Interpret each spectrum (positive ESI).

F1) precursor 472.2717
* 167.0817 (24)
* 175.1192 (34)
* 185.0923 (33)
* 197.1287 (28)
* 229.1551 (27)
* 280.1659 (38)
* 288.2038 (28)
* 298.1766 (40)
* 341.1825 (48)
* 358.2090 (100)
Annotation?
Low-mass fragments fit 167.0817 C8H11N2O2+. Formula: undetermined. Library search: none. It comes off at 2.0 min.

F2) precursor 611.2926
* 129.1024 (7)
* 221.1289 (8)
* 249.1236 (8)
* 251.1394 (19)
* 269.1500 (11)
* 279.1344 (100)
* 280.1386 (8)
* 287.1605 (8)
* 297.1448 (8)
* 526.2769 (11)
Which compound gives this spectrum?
Formula: undetermined. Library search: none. It comes off at 2.0 min.

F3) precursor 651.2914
* 182.0636 (17) C9H12NOS+
* 212.0742 (19) C10H14NO2S+
* 279.1167 (11)
* 307.1118 (13)
* 337.1222 (11)
* 420.1958 (11)
* 567.2488 (100)
* 568.2517 (18)
* 597.2594 (52) C27H41N4O9S+ (3 H2O lost)
* 615.2697 (29) C27H43N4O10S+ (2 H2O lost)
Which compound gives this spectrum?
C27H47N4O12S+; most likely C27H46N4O12S as [M+H]+. No structure assigned. Estimated probability 0.73. It comes off at 2.0 min.

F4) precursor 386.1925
* 129.1024 (46)
* 130.0864 (27) C6H12NO2+
* 150.0916 (27) C9H12NO+
* 168.1022 (30) C9H14NO2+
* 222.0401 (100)
* 225.1237 (88) C11H17N2O3+
* 243.1343 (73) C11H19N2O4+
* 298.2129 (25) C15H28N3O3+ (C2O4 lost)
* 324.1922 (75) C16H26N3O4+ (CH2O3 lost)
* 342.2028 (83) C16H28N3O5+ (CO2 lost)
Identity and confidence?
C17H28N3O7+; most likely C17H27N3O7 as [M+H]+. No structure assigned. Estimated probability 0.80. It comes off at 2.0 min.

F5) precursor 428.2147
* 114.1015 (10)
* 158.0913 (8)
* 164.1059 (12)
* 175.1191 (22)
* 227.1395 (9) C11H19N2O3+
* 229.1298 (8)
* 366.2140 (27)
* 384.2246 (100) C20H31N3NaO3+ (CO2 lost)
* 385.2280 (13)
* 428.2149 (21) C21H31N3NaO5+ (precursor)
What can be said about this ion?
Best ion formula, uncertain: C21H31N3NaO5+. Another ion of the same compound would help confirm this. Estimated probability 0.59. It comes off at 2.0 min.

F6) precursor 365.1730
* 112.0758 (66) C6H10NO+
* 120.0809 (59)
* 129.1024 (71)
* 172.0970 (76) C8H14NO3+
* 182.0450 (95) C8H8NO4+
* 200.0556 (66) C8H10NO5+
* 218.0663 (75) C8H12NO6+
* 284.1134 (68) C13H18NO6+ (C5H7N lost)
* 305.1500 (100) C16H21N2O4+ (C2H4O2 lost)
* 365.1704 (90) C18H25N2O6+ (precursor)
Best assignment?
Best ion formula, uncertain: C18H25N2O6+. Estimated probability 0.77. It comes off at 2.1 min.

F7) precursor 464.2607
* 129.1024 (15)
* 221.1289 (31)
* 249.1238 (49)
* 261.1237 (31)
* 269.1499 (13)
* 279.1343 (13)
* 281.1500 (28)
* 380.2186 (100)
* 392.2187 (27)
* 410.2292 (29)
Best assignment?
Neutral losses: 3 H2O to 410.2292. Formula: undetermined. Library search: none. It comes off at 2.1 min.

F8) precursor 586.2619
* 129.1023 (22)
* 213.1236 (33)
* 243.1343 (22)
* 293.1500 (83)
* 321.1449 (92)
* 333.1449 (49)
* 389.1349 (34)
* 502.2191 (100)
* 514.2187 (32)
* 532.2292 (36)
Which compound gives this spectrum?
Neutral losses: 3 H2O to 532.2292. Formula: undetermined. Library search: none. It comes off at 2.1 min.

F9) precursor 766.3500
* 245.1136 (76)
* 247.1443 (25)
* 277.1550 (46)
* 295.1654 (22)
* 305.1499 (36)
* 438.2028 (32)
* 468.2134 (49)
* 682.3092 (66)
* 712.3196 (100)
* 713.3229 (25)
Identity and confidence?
Neutral losses: 3 H2O to 712.3196. Formula: undetermined. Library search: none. It comes off at 2.1 min.

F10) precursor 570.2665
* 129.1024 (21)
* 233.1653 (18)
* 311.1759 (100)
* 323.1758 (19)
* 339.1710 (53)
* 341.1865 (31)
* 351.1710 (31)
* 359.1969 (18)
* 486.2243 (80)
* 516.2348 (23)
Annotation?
Neutral losses: 3 H2O to 516.2348. Ranked ion formulas (unconfirmed): C27H44N3O6S2+ (100% of fragment height). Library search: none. It comes off at 2.1 min.

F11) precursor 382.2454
* 110.0714 (30) C5H8N3+
* 166.0613 (26) C7H8N3O2+
* 223.1557 (23) C11H19N4O+
* 224.1033 (9) C10H14N3O3+
* 234.1240 (30) C12H16N3O2+
* 251.1506 (100) C12H19N4O2+
* 252.0982 (11) C11H14N3O4+
* 252.1543 (8)
* 269.1611 (56) C12H21N4O3+
* 382.2454 (11) C18H32N5O4+ (precursor)
Identity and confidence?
[M+H]+ of C18H31N5O4; a weak lead is CCC(C)C(N)C(=O)NC(Cc1cnc[nH]1)C(=O)NC(CC(C)C)C(=O)O or something close to it. Estimated probability 0.52. It comes off at 2.1 min.

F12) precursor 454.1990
* 110.0714 (100) C5H8N3+
* 136.0759 (42) C8H10NO+
* 156.0770 (38) C6H10N3O2+
* 188.0708 (49) C11H10NO2+
* 205.0975 (67) C11H13N2O2+
* 217.1339 (75) C13H17N2O+
* 227.1141 (78)
* 245.1288 (50) C14H17N2O2+
* 292.1295 (58) C14H18N3O4+
* 316.1298 (43) C16H18N3O4+
Which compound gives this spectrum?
C24H28N3O6+; most likely C24H27N3O6 as [M+H]+. No structure assigned. This scan alone may not settle the call. Estimated probability 0.80. It comes off at 2.1 min.

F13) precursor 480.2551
* 110.0715 (40) C5H8N3+
* 129.1024 (38)
* 155.1181 (59) C8H15N2O+
* 173.1287 (32) C8H17N2O2+
* 201.1236 (35) C9H17N2O3+
* 215.1394 (42) C10H19N2O3+
* 301.1550 (95) C17H21N2O3+
* 325.1764 (43)
* 396.2136 (100) C19H30N3O6+ (CH8O4 lost)
* 459.2520 (39)
What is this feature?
C20H38N3O10+; most likely C20H37N3O10 as [M+H]+. No structure assigned. This scan alone may not settle the call. Estimated probability 0.76. It comes off at 2.1 min.

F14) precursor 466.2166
* 110.0714 (13) C5H8N3+
* 129.1023 (16)
* 156.0769 (10) C6H10N3O2+
* 205.0975 (10) C11H13N2O2+
* 283.1082 (13)
* 382.1768 (100) C21H24N3O4+ (CH8O4 lost)
* 383.1802 (15)
* 394.1768 (13) C22H24N3O4+ (H8O4 lost)
* 412.1872 (21) C22H26N3O5+ (3 H2O lost)
* 430.1977 (18) C22H28N3O6+ (2 H2O lost)
Annotation?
C22H32N3O8+; most likely C22H31N3O8 as [M+H]+. No structure assigned. Estimated probability 0.78. It comes off at 2.1 min.

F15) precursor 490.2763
* 197.1286 (10) C10H17N2O2+
* 245.1135 (20) C10H17N2O5+
* 287.1392 (11)
* 328.2233 (10) C16H30N3O4+
* 406.2340 (100) C21H32N3O5+ (CH8O4 lost)
* 407.2372 (13)
* 418.2341 (16) C22H32N3O5+ (H8O4 lost)
* 436.2446 (35) C22H34N3O6+ (3 H2O lost)
* 454.2552 (100) C22H36N3O7+ (2 H2O lost)
* 455.2582 (14)
What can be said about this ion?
Best ion formula, uncertain: C22H40N3O9+. This scan alone may not settle the call. Estimated probability 0.72. It comes off at 2.1 min.

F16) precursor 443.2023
* 136.0758 (33) C8H10NO+
* 160.0759 (6) C10H10NO+
* 178.0864 (100) C10H12NO2+
* 179.0898 (7)
* 264.1234 (9) C14H18NO4+
* 277.1551 (10) C15H21N2O3+
* 281.1499 (27) C14H21N2O4+
* 323.1605 (68) C16H23N2O5+
* 324.1640 (8)
* 359.1606 (24) C19H23N2O5+ (CH8O4 lost)
What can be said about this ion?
C20H31N2O9+; most likely C20H30N2O9 as [M+H]+. No structure assigned. Estimated probability 0.88. It comes off at 2.1 min.

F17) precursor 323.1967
* 120.0810 (42)
* 129.1024 (32)
* 164.0821 (21)
* 164.1073 (63) C10H14NO+
* 173.1288 (20) C8H17N2O2+
* 177.1025 (27) C10H13N2O+
* 178.0866 (39) C10H12NO2+
* 210.1130 (18) C11H16NO3+
* 277.1914 (22) C16H25N2O2+ (CH2O2 lost)
* 323.1971 (100) C17H27N2O4+ (precursor)
What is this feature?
Best ion formula, uncertain: C17H27N2O4+. Estimated probability 0.64. It comes off at 2.2 min.

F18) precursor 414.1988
* 114.1028 (15) C5H12N3+
* 169.1338 (87) C9H17N2O+
* 170.1371 (15)
* 175.1192 (18)
* 197.1287 (100) C10H17N2O2+
* 198.1321 (20)
* 217.1551 (25) C10H21N2O3+
* 296.1973 (21) C15H26N3O3+
* 352.1986 (24) C19H27N3NaO2+ (CH2O3 lost)
* 370.2092 (99) C19H29N3NaO3+ (CO2 lost)
Annotation?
Best ion formula, uncertain: C20H29N3NaO5+. Another ion of the same compound would help confirm this. Estimated probability 0.58. It comes off at 2.2 min.

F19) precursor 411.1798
* 104.0530 (32) C4H10NS+
* 146.0636 (100) C6H12NOS+
* 182.0637 (7) C9H12NOS+
* 197.1287 (16) C10H17N2O2+
* 201.1236 (11) C9H17N2O3+
* 243.1342 (8) C11H19N2O4+
* 245.1322 (8) C11H21N2O2S+
* 249.1270 (28) C10H21N2O3S+
* 291.1377 (86) C12H23N2O4S+
* 327.1378 (28) C15H23N2O4S+ (CH8O4 lost)
What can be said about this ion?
C16H31N2O8S+; most likely C16H30N2O8S as [M+H]+. No structure assigned. Estimated probability 0.74. It comes off at 2.2 min.

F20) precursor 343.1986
* 116.0708 (30) C5H10NO2+
* 154.0865 (49) C8H12NO2+
* 185.1288 (38) C9H17N2O2+
* 199.1807 (23) C11H23N2O+
* 251.1394 (39) C13H19N2O3+ (C2H8N2O2 lost)
* 297.1449 (100) C14H21N2O5+ (CH6N2 lost)
* 298.0714 (42)
* 316.0821 (27)
* 326.0664 (59)
* 343.1980 (78) C15H27N4O5+ (precursor)
Which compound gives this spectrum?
Best ion formula, uncertain: C15H27N4O5+. This scan alone may not settle the call. Estimated probability 0.79. It comes off at 2.2 min.

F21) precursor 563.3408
* 129.1024 (9)
* 229.1550 (10) C11H21N2O3+
* 253.1664 (10) C12H21N4O2+
* 288.2036 (8) C12H26N5O3+
* 401.2877 (21) C18H37N6O4+
* 443.2983 (35)
* 450.2565 (11) C18H36N5O8+
* 527.3194 (45) C24H43N6O7+ (2 H2O lost)
* 545.3301 (13) C24H45N6O8+ (H2O lost)
* 563.3408 (100) C24H47N6O9+ (precursor)
Best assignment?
C24H47N6O9+; most likely C24H46N6O9 as [M+H]+. No structure assigned. Estimated probability 0.87. It comes off at 2.2 min.

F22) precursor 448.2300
* 112.0758 (93) C6H10NO+
* 183.1494 (35) C10H19N2O+
* 211.1443 (36) C11H19N2O2+
* 225.1237 (77) C11H17N2O3+
* 225.1600 (100) C12H21N2O2+
* 253.1550 (38) C13H21N2O3+
* 286.1765 (58) C13H24N3O4+
* 328.1871 (80) C15H26N3O5+
* 364.1871 (56) C18H26N3O5+ (CH8O4 lost)
* 412.2083 (93) C19H30N3O7+ (2 H2O lost)
Which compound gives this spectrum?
C19H34N3O9+; most likely C19H33N3O9 as [M+H]+. No structure assigned. Estimated probability 0.81. It comes off at 2.2 min.

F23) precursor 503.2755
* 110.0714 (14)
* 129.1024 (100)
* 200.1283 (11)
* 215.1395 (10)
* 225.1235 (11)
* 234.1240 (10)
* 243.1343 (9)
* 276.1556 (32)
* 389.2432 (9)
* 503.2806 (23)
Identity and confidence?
Low-mass fragments fit 110.0714 C5H8N3+. Formula: undetermined. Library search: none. It comes off at 2.2 min.

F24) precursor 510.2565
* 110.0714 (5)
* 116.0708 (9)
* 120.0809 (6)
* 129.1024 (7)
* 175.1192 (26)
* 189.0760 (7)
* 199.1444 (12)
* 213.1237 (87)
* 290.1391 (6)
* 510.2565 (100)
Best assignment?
Ranked ion formulas (unconfirmed): C23H36N5O8+ (96% of fragment height). Top candidate: [M+H]+ of C23H35N5O8. Under C23H36N5O8+: assigned ions: 290.1391 C16H20NO4+, 213.1237 C10H17N2O3+, 199.1444 C10H19N2O2+, 189.0760 C8H13O5+, 175.1192 C6H15N4O2+, 116.0708 C5H10NO2+, 110.0714 C5H8N3+. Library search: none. It comes off at 2.2 min.

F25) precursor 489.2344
* 120.0809 (5)
* 129.1023 (7)
* 148.0606 (4) C5H10NO4+
* 217.1340 (27) C13H17N2O+
* 245.1137 (100) C10H17N2O5+
* 246.1174 (7)
* 342.1670 (6) C15H24N3O6+
* 406.2344 (14) C21H32N3O5+ (C3HNO2 lost)
* 436.2449 (7)
* 454.2555 (16)
Best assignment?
Best ion formula, uncertain: C24H33N4O7+. Estimated probability 0.70. It comes off at 2.2 min.

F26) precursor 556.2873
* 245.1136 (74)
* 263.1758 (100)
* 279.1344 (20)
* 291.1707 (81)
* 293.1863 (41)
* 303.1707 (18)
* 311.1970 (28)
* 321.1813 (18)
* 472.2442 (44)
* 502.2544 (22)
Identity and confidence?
Neutral losses: 3 H2O to 502.2544. Formula: undetermined. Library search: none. It comes off at 2.3 min.

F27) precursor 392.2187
* 104.0530 (20)
* 120.0810 (42)
* 129.1024 (38)
* 183.1495 (25) C10H19N2O+
* 211.1445 (20) C11H19N2O2+
* 231.1133 (17) C13H15N2O2+
* 244.1660 (50) C11H22N3O3+
* 279.1343 (100) C14H19N2O4+
* 311.0692 (25)
* 329.0801 (34)
Identity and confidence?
C20H30N3O5+; most likely C20H29N3O5 as [M+H]+. No structure assigned. This scan alone may not settle the call. Estimated probability 0.81. It comes off at 2.3 min.

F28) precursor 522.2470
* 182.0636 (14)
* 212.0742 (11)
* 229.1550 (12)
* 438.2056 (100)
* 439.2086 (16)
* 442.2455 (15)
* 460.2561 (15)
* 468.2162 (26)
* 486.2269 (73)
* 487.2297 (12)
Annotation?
Neutral losses: 2 H2O to 486.2269, 3 H2O to 468.2162. Formula: undetermined. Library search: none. It comes off at 2.3 min.

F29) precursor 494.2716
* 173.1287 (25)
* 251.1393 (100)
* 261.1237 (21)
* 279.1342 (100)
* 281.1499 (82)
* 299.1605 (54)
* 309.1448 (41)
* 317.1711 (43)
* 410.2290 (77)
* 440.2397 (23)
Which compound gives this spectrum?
Neutral losses: 3 H2O to 440.2397. Low-mass fragments fit 173.1287 C8H17N2O2+. Formula: undetermined. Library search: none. It comes off at 2.3 min.

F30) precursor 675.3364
* 230.1391 (18) C11H20NO4+
* 234.1240 (92) C12H16N3O2+
* 245.1136 (100) C10H17N2O5+
* 251.1506 (27) C12H19N4O2+
* 263.1394 (52) C14H19N2O3+
* 329.1613 (19) C17H21N4O3+
* 331.1769 (17) C17H23N4O3+
* 349.1876 (17) C17H25N4O4+
* 359.1719 (36) C18H23N4O4+
* 377.1825 (19)
Which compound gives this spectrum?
Best ion formula, uncertain: C32H47N6O10+. Estimated probability 0.53. It comes off at 2.3 min.

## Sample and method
Organism: Methylibium sp. YR605
Instrument: Q Exactive
Extract: methanol-water (1:1)
Strain: Methylibium sp. YR605
Medium: R2A
Material: culture supernatant
Method: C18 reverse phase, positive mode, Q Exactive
Project: Populus trees 153 microbial isolates
